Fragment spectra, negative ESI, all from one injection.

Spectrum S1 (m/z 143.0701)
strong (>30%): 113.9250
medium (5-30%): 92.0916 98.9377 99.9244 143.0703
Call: Likely inorganic or metal-containing ion. This scan alone may not settle the call. (p = 0.78) The spectrum may be mixed. RT = 689 s CE 21.5.

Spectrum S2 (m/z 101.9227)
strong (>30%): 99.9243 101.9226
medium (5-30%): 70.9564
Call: Likely inorganic or metal-containing ion. This scan alone may not settle the call. (p = 0.78) The spectrum may be mixed. RT = 691 s CE 21.5.

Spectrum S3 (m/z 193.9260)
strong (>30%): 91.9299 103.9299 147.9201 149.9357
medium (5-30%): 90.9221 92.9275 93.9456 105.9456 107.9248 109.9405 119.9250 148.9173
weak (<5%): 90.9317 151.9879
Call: Likely inorganic or metal-containing ion. (p = 0.80). RT = 691 s CE 21.5.

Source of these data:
Species: Solanum lycopersicum
MS platform: Thermo Q Exactive Plus Orbitrap
Extract: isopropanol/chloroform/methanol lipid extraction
Strain: Moneymaker
Method: C30 reversed phase, negative mode
Treatment: hypoxia (48 h waterlogging)
Material: roots
This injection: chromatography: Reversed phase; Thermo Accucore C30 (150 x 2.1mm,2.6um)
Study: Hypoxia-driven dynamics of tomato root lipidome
